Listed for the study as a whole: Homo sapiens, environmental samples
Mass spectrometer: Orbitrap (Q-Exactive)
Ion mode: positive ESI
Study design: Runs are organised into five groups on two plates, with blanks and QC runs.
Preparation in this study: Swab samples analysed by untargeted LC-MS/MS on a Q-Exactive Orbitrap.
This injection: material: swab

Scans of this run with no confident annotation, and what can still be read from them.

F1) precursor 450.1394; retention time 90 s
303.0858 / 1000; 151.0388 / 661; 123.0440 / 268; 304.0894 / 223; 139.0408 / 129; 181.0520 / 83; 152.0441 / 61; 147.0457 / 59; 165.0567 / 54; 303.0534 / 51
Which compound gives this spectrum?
Ion formula probably C21H24NO10+. Estimated probability 0.52.
Fragment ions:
  303.0858 C16H15O6+
  151.0388 C8H7O3+
  123.0440 C7H7O2+

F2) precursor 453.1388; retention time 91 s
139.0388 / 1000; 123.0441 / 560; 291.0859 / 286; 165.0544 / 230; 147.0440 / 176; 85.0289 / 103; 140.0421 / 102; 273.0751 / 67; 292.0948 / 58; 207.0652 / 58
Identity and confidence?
[M+H]+ of C21H24O11; a weak lead is Catechin 7-O-glucopyranoside, OCC1OC(Oc2cc(O)c3c(c2)OC(c2ccc(O)c(O)c2)C(O)C3)C(O)C(O)C1O or something close to it. Estimated probability 0.50.
Fragment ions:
  291.0859 C15H15O6+
  207.0652 C11H11O4+
  165.0544 C9H9O3+
  147.0440 C9H7O2+
  139.0388 C7H7O3+
  123.0441 C7H7O2+
  85.0289 C4H5O2+
Chance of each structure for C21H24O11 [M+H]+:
  Catechin 7-O-glucopyranoside, OCC1OC(Oc2cc(O)c3c(c2)OC(c2ccc(O)c(O)c2)C(O)C3)C(O)C(O)C1O, p=0.50
  Catechin-5-O-glucoside, OCC1OC(Oc2cc(O)cc3c2CC(O)C(c2ccc(O)c(O)c2)O3)C(O)C(O)C1O, p=0.17
  Catechin 4'-O-glucopyranoside, OCC1OC(Oc2ccc(C3Oc4cc(O)cc(O)c4CC3O)cc2O)C(O)C(O)C1O, p=0.07
  Catechin 3'-glucoside, OCC1OC(Oc2cc(C3Oc4cc(O)cc(O)c4CC3O)ccc2O)C(O)C(O)C1O, p=0.05
  something else, p=0.21

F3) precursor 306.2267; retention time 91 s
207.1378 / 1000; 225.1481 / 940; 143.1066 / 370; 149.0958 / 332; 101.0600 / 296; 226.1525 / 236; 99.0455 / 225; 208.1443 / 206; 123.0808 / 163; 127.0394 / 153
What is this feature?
Tentative formulas, best first: C15H32NO5+ 0.64. Under C15H32NO5+: peaks explained: 225.1481 C13H21O3+, 207.1378 C13H19O2+, 143.1066 C8H15O2+, 127.0394 C6H7O3+, 101.0600 C5H9O2+.

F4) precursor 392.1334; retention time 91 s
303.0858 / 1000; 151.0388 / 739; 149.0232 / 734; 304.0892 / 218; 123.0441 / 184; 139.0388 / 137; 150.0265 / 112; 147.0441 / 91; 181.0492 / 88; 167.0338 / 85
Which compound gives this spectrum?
C19H22NO8+; most likely C19H18O8 as [M+NH4]+. No structure assigned. Estimated probability 0.89.
Fragment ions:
  303.0858 C16H15O6+ (C3H7NO2 lost)
  181.0492 C9H9O4+
  167.0338 C8H7O4+
  151.0388 C8H7O3+
  149.0232 C8H5O3+
  147.0441 C9H7O2+
  139.0388 C7H7O3+
  123.0441 C7H7O2+

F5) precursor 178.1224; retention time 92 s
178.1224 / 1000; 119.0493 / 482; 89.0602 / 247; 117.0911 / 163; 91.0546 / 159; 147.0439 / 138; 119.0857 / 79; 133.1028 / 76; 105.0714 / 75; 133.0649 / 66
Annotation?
Ion formula C11H16NO+; adduct and structure open.

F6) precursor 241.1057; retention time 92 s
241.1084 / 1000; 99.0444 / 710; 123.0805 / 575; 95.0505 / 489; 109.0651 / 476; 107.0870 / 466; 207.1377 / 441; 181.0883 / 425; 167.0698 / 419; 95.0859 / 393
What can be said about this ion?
Ion formula probably C12H17O5+. Estimated probability 0.83.
Fragment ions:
  241.1084 precursor
  167.0698 C9H11O3+ (C3H6O2 lost)
  109.0651 C7H9O+
  99.0444 C5H7O2+
  95.0859 C7H11+

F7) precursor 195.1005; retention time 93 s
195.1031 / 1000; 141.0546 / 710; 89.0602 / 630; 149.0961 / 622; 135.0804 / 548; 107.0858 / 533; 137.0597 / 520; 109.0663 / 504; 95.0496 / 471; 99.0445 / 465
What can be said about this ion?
Ion formula probably C11H15O3+. A better scan would help confirm this. Estimated probability 0.71.
Fragment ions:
  195.1031 precursor
  141.0546 C7H9O3+ (C4H6 lost)
  137.0597 C8H9O2+ (C3H6O lost)
  107.0858 C8H11+ (C3H4O3 lost)
  99.0445 C5H7O2+ (C6H8O lost)
  95.0496 C6H7O+

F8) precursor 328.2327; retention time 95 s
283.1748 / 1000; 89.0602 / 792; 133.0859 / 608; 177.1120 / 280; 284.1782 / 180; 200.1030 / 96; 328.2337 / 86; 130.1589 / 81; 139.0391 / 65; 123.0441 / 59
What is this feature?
[M+NH4]+ of C14H30O7; best candidate, uncertain: CCOCCOCCOCCOCCOCCOCCO. Estimated probability 0.60.
Fragment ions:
  328.2337 precursor
  283.1748 C12H27O7+ (C2H7N lost)
  177.1120 C8H17O4+
  139.0391 C7H7O3+
  123.0441 C7H7O2+
  89.0602 C4H9O2+
Chance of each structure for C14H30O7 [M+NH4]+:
  CCOCCOCCOCCOCCOCCOCCO, p=0.60
  something else, p=0.40
